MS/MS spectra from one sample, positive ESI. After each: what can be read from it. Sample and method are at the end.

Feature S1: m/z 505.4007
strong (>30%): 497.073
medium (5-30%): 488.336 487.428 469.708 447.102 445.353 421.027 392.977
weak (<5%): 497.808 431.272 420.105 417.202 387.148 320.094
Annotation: Tentative composition C30H53N2O4+. This scan alone may not settle the call. Some main peaks are unassigned, so the spectrum may be mixed. Retention 2004 s.

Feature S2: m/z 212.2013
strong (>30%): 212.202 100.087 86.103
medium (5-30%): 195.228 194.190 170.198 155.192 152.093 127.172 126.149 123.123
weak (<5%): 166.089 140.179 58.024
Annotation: Tentative composition C13H26NO+. Some main peaks are unassigned, so the spectrum may be mixed. Retention 1997 s.

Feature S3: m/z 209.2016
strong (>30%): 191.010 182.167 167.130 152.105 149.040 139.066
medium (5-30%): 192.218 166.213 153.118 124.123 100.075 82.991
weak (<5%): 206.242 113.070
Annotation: Likely siloxane background ion. This scan alone may not settle the call. Retention 1996 s.

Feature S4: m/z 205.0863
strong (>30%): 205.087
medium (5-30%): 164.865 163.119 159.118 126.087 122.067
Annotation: Tentative composition C12H13O3+. This scan alone may not settle the call. Retention 1971 s.

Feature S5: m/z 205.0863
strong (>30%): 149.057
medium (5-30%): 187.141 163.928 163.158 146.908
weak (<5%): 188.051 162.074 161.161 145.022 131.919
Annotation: Tentative composition C12H13O3+. This scan alone may not settle the call. Some main peaks are unassigned, so the spectrum may be mixed. Retention 1995 s.

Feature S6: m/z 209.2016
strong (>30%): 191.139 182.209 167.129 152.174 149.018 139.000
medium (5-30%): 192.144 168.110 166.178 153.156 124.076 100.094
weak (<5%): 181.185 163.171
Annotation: Composition C13H25N2+; not identified further. This scan alone may not settle the call. Some main peaks are unassigned, so the spectrum may be mixed. Retention 1972 s.

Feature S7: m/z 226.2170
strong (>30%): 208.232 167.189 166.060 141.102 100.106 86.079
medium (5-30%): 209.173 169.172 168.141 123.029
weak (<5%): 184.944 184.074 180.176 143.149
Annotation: Tentative composition C14H28NO+. This scan alone may not settle the call. Some main peaks are unassigned, so the spectrum may be mixed. Retention 1976 s.

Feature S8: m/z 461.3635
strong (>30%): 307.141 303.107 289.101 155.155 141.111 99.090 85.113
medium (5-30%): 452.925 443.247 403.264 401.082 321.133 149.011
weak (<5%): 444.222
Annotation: Tentative composition C29H49O4+. This ion alone may not settle the call. Some main peaks are unassigned, so the spectrum may be mixed. Retention 1989 s.

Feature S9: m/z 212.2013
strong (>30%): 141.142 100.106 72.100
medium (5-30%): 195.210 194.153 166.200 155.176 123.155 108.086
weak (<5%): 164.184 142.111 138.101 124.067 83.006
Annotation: Tentative composition C13H26NO+. This scan alone may not settle the call. Some main peaks are unassigned, so the spectrum may be mixed. Retention 1974 s.

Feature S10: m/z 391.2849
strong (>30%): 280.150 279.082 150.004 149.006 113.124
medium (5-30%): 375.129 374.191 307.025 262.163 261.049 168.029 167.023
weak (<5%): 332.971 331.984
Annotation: Tentative composition C24H39O4+. This scan alone may not settle the call. Some main peaks are unassigned, so the spectrum may be mixed. Retention 2002 s.

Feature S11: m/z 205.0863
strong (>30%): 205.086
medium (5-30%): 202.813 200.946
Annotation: Composition C12H13O3+; not identified further. This scan alone may not settle the call. Retention 2005 s.

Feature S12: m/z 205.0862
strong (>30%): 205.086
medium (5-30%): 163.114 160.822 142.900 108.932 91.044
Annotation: Tentative composition C12H13O3+. This scan alone may not settle the call. Retention 1959 s.

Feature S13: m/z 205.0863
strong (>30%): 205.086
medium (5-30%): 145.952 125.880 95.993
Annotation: Tentative composition C12H13O3+. Retention 1994 s.

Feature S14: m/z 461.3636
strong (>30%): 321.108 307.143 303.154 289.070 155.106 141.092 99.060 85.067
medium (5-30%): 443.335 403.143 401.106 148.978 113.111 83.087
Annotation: Tentative composition C29H49O4+. This ion alone may not settle the call. Some main peaks are unassigned, so the spectrum may be mixed. Retention 2000 s.

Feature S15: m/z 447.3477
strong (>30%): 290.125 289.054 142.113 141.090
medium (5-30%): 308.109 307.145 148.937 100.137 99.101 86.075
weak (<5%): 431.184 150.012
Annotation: Tentative composition C28H47O4+. This scan alone may not settle the call. Some main peaks are unassigned, so the spectrum may be mixed. Retention 1958 s.

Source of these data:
Sample origin: Homo sapiens
MS platform: LTQ Velos ETD
Sample metadata: method: lipidomics LC-MS/MS positive mode; clinical group: reference population (no known metabolic disease); material: cerebrospinal fluid
Project: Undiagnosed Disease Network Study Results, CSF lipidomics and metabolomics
